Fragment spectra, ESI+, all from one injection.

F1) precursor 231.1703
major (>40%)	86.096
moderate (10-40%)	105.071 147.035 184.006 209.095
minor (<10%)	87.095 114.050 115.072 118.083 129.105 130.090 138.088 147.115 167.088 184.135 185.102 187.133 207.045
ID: Likely formula C11H22N2O3 ([M+H]+, ion C11H23N2O3+). Observed at 46 s.
Peaks:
m/z 86.096 C5H12N+ (C6H11NO3 lost)
m/z 187.133 C10H19O3+ (CH4N2 lost)

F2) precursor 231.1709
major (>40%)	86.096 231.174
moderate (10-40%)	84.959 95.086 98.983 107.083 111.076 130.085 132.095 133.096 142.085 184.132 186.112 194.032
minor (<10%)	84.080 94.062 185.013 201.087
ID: Losses from the precursor: C2H7N to 186.112. Small ions: 95.086 C7H11+, 86.096 C5H12N+, 84.080 C5H10N+. Tentative formulas, best first: C11H23N2O3+ (42% of fragment height). Observed at 51 s.

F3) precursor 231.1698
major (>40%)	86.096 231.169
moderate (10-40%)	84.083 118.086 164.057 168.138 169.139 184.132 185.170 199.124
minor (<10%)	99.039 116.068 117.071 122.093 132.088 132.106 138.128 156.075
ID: Likely formula C11H22N2O3 ([M+H]+, ion C11H23N2O3+). Class: Carboxylic acids and derivatives. Observed at 52 s.
Chance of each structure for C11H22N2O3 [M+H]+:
Leucylvaline, CC(C)CC(N)C(=O)NC(C(=O)O)C(C)C, p=15%
other, p=85%
Peaks:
m/z 86.096 C5H12N+ (C6H11NO3 lost)
m/z 118.086 C5H12NO2+ (C6H11NO lost)
m/z 168.138 C10H18NO+ (CH5NO2 lost)
m/z 184.132 C10H18NO2+ (CH5NO lost)
m/z 231.169 C11H23N2O3+ (precursor)

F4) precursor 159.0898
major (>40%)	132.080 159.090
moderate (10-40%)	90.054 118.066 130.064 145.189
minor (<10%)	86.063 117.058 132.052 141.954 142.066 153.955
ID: Small ions: 132.080 C9H10N+, 90.054 C3H8NO2+. Observed at 53 s.

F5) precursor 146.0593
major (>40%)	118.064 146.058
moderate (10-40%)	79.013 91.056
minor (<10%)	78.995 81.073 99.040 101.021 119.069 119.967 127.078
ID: Losses from the precursor: CO to 118.064. Small ions: 118.064 C8H8N+. Tentative formulas, best first: C9H8NO+ (28% of fragment height). Observed at 54 s.

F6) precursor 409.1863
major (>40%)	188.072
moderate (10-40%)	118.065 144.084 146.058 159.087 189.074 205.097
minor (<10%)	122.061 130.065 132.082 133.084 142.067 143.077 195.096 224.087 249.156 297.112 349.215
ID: The ion is C22H25N4O4+. This scan alone may not settle the call. Observed at 54 s.

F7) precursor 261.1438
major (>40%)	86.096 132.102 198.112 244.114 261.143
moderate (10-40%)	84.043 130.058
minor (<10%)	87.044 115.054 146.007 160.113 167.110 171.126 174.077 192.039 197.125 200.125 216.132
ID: Tentatively gamma-Glutamylleucine, CC(C)CC(NC(=O)CCC(N)C(=O)O)C(=O)O or a related isomer (C11H20N2O5, [M+H]+). Observed at 55 s.
Chance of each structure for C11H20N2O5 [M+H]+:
gamma-Glutamylleucine, CC(C)CC(NC(=O)CCC(N)C(=O)O)C(=O)O, p=45%
gamma-Glu-Ile, CCC(C)C(NC(=O)CCC(N)C(=O)O)C(=O)O, p=32%
Glu-Leu, CC(C)CC(NC(=O)C(N)CCC(=O)O)C(=O)O, p=4%
other, p=19%
Peaks:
m/z 84.043 C4H6NO+ (C7H15NO4 lost)
m/z 86.096 C5H12N+ (C6H9NO5 lost)
m/z 87.044 C4H7O2+ (C7H14N2O3 lost)
m/z 115.054 C9H7+ (C2H14N2O5 lost)
m/z 132.102 C6H14NO2+ (C5H7NO3 lost)
m/z 146.007 C4H4NO5+ (C7H17N lost)
m/z 198.112 C10H16NO3+ (CH5NO2 lost)
m/z 261.143 C11H21N2O5+ (precursor)

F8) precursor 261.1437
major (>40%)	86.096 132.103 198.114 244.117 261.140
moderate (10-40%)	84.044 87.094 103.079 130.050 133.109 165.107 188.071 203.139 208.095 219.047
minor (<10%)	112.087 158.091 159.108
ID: Losses from the precursor: NH3 to 244.117. Small ions: 130.050 C5H8NO3+, 86.096 C5H12N+, 84.044 C4H6NO+. Observed at 55 s.

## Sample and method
Species: Homo sapiens
Mass spectrometer: maXis
Study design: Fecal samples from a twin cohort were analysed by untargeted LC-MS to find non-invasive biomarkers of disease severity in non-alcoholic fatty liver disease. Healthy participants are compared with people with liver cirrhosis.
Material: feces
Method: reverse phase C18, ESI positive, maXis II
Extract: methanol-water (1:1)
Clinical group: healthy
Dataset: twin study
